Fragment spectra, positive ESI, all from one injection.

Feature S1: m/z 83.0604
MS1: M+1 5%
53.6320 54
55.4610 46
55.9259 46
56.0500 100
The ion is C4H7N2+. This scan alone may not settle the call. Some main peaks are unassigned, so the spectrum may be mixed. It comes off at 24.2 min. Collision energy 53.

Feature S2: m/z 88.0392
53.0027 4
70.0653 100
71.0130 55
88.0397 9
The ion is C3H6NO2+. The spectrum may be mixed. It comes off at 24.2 min. Collision energy 53.

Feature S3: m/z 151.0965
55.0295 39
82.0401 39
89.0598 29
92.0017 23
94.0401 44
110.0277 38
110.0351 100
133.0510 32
C6H15O4+; most likely C6H14O4 as [M+H]+. No structure assigned. The spectrum may be mixed. It comes off at 24.3 min. Collision energy 53.

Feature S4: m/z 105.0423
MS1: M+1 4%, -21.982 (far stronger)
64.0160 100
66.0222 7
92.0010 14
Tentative composition C4H6N2Na+. It comes off at 24.2 min. Collision energy 53.
Assigned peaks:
- 64.0160 C2H3NNa+ (C2H3N lost)

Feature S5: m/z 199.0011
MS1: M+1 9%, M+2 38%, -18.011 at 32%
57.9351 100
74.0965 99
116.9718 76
Likely inorganic or metal-containing ion. This scan alone may not settle the call. It comes off at 24.3 min. Collision energy 53.

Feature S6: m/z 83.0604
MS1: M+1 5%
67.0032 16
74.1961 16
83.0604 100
The ion is C4H7N2+. This scan alone may not settle the call. It comes off at 24.2 min. Collision energy 53.

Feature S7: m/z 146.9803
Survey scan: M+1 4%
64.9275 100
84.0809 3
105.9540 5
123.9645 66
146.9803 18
Likely inorganic or metal-containing ion. It comes off at 24.2 min. Collision energy 53.

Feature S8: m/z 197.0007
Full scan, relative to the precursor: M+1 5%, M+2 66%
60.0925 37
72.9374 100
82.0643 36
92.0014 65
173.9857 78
Likely inorganic or metal-containing ion. This scan alone may not settle the call. It comes off at 24.3 min. Collision energy 53.

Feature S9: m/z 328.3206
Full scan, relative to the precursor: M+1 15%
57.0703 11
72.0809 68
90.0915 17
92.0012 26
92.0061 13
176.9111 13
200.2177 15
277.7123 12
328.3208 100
C20H42NO2+; most likely C20H41NO2 as [M+H]+. No structure assigned. It comes off at 24.2 min. Collision energy 53.
Structure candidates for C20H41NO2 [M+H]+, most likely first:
- 1-(dimethylamino)ethyl hexadecanoate, CCCCCCCCCCCCCCCC(=O)OC(C)N(C)C 12%
- 2-(dimethylamino)ethyl hexadecanoate, CCCCCCCCCCCCCCCC(=O)OCCN(C)C 9%
- 4-aminobutyl hexadecanoate, CCCCCCCCCCCCCCCC(=O)OCCCCN 6%
- (2-amino-2-methylpropyl) hexadecanoate, CCCCCCCCCCCCCCCC(=O)OCC(C)(C)N 6%
- none of these 67%
Assigned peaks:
- 57.0703 C4H9+
- 72.0809 C4H10N+
- 90.0915 C4H12NO+
- 328.3208 C20H42NO2+ (precursor)

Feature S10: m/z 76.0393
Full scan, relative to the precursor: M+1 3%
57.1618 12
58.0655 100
The ion is C2H6NO2+. This scan alone may not settle the call. Some main peaks are unassigned, so the spectrum may be mixed. It comes off at 24.2 min. Collision energy 53.

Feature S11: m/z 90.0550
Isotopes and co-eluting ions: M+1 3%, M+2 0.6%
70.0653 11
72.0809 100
The ion is C3H8NO2+. Some main peaks are unassigned, so the spectrum may be mixed. It comes off at 24.3 min. Collision energy 53.

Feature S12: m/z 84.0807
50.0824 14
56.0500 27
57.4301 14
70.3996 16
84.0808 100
The ion is C5H10N+. This scan alone may not settle the call. The spectrum may be mixed. It comes off at 24.3 min. Collision energy 53.

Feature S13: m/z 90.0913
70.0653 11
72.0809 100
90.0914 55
Likely Dimethylethanolamine, CN(C)CCO (C4H11NO, [M+H]+). Class: Organonitrogen compounds. The spectrum may be mixed. It comes off at 24.1 min. Collision energy 53.
Structure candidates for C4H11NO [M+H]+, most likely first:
- Dimethylethanolamine, CN(C)CCO 77%
- none of these 23%
Assigned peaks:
- 72.0809 C4H10N+ (H2O lost)
- 90.0914 C4H12NO+ (precursor)

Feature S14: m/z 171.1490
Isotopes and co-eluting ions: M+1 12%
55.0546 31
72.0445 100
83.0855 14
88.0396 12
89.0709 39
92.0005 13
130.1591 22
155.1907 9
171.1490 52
[M+H]+ of C9H18N2O; best candidate, uncertain: 3-Cyclohexyl-1,1-dimethylurea, CN(C)C(=O)NC1CCCCC1. It comes off at 24.3 min. Collision energy 53.
Structure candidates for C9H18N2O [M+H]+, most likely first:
- 3-Cyclohexyl-1,1-dimethylurea, CN(C)C(=O)NC1CCCCC1 58%
- N,N,4,4,6-pentamethyl-5,6-dihydro-1,3-oxazin-2-amine, CC1CC(C)(C)N=C(N(C)C)O1 10%
- none of these 32%
Assigned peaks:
- 55.0546 C4H7+
- 72.0445 C3H6NO+ (C6H13N lost)
- 83.0855 C6H11+ (C3H8N2O lost)
- 89.0709 C3H9N2O+ (C6H10 lost)
- 171.1490 C9H19N2O+ (precursor)

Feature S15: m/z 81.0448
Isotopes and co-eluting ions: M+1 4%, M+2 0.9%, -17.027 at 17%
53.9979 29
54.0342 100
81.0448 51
C4H5N2+; most likely C4H4N2 as [M+H]+. No structure assigned. It comes off at 24.2 min. Collision energy 53.
Structure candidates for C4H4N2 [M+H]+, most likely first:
- Pyrimidine, c1cncnc1 29%
- Pyridazine, c1ccnnc1 7%
- Pyrazine, c1cnccn1 7%
- none of these 57%
Assigned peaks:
- 54.0342 C3H4N+ (HCN lost)
- 81.0448 C4H5N2+ (precursor)

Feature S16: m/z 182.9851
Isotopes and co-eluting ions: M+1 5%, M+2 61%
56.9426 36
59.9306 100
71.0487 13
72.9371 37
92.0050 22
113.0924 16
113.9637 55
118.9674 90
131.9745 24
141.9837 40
Likely inorganic or metal-containing ion. It comes off at 24.2 min. Collision energy 53.

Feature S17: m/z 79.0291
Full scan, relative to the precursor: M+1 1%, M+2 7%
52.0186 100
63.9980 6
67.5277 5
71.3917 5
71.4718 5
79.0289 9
C4H3N2+; most likely C4H2N2 as [M+H]+. No structure assigned. It comes off at 24.1 min. Collision energy 53.
Structure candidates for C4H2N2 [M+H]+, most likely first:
- fumaronitrile, N#CC=CC#N 37%
- none of these 63%
Assigned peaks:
- 52.0186 C3H2N+ (HCN lost)
- 79.0289 C4H3N2+ (precursor)

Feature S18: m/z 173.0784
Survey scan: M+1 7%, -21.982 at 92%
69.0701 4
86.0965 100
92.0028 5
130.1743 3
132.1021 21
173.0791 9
Formula: undetermined. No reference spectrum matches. It comes off at 24.1 min. Collision energy 53.

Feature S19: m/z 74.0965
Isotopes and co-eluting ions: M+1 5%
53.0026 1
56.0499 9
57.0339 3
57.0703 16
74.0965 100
The ion is C4H12N+. Class: Organonitrogen compounds. It comes off at 24.1 min. Collision energy 53.
Assigned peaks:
- 57.0703 C4H9+ (NH3 lost)
- 74.0965 C4H12N+ (precursor)

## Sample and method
Organism: Mus musculus
Mass spectrometer: Thermo Q Exactive Orbitrap
Study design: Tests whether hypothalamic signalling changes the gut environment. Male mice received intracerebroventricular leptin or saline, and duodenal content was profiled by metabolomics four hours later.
This injection: material: duodenum intestinal content; dose: 3 µg per mouse; time: 4 h after injection; treatment: intracerebroventricular leptin; treatment group: Leptin
Study: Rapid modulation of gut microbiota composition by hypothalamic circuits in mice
